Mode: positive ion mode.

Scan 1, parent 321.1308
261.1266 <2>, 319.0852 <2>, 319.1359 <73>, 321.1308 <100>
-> The ion is C12H26KO7+. Another ion of the same compound would help confirm this. RT 0.6 min.

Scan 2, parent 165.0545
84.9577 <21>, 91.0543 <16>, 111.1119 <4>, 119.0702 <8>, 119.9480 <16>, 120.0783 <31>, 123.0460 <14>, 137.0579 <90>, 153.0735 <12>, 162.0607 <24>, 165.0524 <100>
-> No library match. Formula: undetermined. Mass differences fit C2H2O3 to 91.0543. Fragments with one fitting formula: 91.0543 C7H7+. Commonly read as 91.0543 (benzyl or tropylium), though other structures fit. RT 0.9 min.

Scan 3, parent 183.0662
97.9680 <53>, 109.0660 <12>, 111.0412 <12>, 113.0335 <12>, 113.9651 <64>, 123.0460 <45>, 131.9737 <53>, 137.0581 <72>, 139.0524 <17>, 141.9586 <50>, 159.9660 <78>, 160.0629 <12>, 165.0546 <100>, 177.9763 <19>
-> Ion formula probably C9H11O4+. The call may need more than this one scan. Some main peaks are unassigned, so the spectrum may be mixed. RT 0.9 min.

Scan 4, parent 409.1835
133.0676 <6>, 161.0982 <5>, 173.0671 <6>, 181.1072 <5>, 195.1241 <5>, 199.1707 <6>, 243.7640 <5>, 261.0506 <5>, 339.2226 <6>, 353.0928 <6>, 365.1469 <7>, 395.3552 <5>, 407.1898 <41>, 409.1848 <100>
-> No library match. Formula: undetermined. RT 0.9 min.

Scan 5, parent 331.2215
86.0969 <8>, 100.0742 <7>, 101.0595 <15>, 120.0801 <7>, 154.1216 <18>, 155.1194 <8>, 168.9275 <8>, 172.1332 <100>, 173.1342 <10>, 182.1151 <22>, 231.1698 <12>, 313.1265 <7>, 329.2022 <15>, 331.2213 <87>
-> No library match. Formula: undetermined. Fragments with one fitting formula: 172.1332 C9H18NO2+, 120.0801 C8H10N+, 101.0595 C5H9O2+, 86.0969 C5H12N+. RT 1.4 min.

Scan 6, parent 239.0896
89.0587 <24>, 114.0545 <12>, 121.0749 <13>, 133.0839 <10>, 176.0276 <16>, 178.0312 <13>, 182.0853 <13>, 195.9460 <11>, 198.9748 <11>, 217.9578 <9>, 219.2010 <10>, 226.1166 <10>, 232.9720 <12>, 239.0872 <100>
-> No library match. Formula: undetermined. Fragments with one fitting formula: 114.0545 C5H8NO2+. RT 1.8 min.

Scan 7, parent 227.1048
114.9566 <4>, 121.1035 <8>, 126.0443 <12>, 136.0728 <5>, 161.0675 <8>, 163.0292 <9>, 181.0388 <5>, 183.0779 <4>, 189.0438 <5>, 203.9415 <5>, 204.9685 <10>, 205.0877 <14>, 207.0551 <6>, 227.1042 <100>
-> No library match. Formula: undetermined. RT 2.1 min.

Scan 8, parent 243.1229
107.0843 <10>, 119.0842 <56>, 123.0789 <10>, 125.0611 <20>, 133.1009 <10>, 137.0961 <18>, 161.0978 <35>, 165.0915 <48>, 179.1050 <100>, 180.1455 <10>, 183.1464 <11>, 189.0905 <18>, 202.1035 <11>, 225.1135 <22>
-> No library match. Formula: undetermined. Mass differences fit 3 H2O to 189.0905. Fragments with one fitting formula: 165.0915 C10H13O2+, 137.0961 C9H13O+, 133.1009 C10H13+. RT 2.1 min.

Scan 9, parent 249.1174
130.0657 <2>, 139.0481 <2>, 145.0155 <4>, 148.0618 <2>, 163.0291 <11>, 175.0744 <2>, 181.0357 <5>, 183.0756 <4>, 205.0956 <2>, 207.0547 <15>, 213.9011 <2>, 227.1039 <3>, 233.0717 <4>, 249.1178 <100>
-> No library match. Formula: undetermined. Fragments with one fitting formula: 130.0657 C9H8N+. RT 2.3 min.

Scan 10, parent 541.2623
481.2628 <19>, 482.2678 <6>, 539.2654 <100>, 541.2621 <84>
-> The ion is C22H46KO12+. Another ion of the same compound would help confirm this. RT 2.3 min.

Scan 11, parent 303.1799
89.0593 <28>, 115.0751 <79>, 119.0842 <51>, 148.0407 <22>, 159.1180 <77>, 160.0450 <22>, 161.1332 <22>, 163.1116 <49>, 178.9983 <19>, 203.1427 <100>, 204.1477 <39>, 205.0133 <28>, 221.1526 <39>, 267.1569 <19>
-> The ion is C15H27O6+. RT 2.4 min.

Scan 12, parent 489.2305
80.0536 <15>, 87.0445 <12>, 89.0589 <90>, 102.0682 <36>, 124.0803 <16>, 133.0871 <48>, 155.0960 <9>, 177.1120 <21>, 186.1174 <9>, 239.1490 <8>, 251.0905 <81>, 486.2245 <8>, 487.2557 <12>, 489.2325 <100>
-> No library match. Formula: undetermined. Fragments with one fitting formula: 89.0589 C4H9O2+, 87.0445 C4H7O2+. Commonly read as 89.0589 (polyethylene glycol unit), though other structures fit. RT 2.8 min.

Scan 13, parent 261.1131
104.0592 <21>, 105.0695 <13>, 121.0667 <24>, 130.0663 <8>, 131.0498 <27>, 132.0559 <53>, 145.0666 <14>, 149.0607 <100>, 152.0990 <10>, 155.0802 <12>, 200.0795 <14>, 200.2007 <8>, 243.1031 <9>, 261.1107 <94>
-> Ion formula probably C15H17O4+. Another ion of the same compound would help confirm this. RT 2.8 min.

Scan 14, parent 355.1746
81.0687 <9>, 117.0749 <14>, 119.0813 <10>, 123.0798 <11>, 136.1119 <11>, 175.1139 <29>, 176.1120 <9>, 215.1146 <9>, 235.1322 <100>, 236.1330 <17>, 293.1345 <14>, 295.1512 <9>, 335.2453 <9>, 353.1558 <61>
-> The ion is C18H27O7+. A better scan would help confirm this. RT 3.0 min.

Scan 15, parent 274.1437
86.0963 <4> C5H12N+, 95.0848 <3> C7H11+, 115.0535 <11> C9H7+, 123.0449 <5> C7H7O2+, 133.0648 <5> C9H9O+, 143.0496 <6> C10H7O+, 147.0459 <6>, 152.1082 <3>, 161.0609 <8>, 162.0640 <2>, 171.0458 <4>, 189.0535 <30> C11H9O3+ (loss of C5H11N), 190.0571 <3>, 274.1439 <100> C16H20NO3+ (precursor)
-> C16H20NO3+; most likely C16H19NO3 as [M+H]+. No structure assigned. A better scan would help confirm this. (p = 0.72). RT 3.0 min.
Chance of each structure for C16H19NO3 [M+H]+: O=C(C=CC=Cc1ccc(O)c(O)c1)N1CCCCC1, p=0.18 | something else, p=0.82

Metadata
Species: Homo sapiens
Acquired on: maXis
Method: maXis QTOF LC-MS
Study: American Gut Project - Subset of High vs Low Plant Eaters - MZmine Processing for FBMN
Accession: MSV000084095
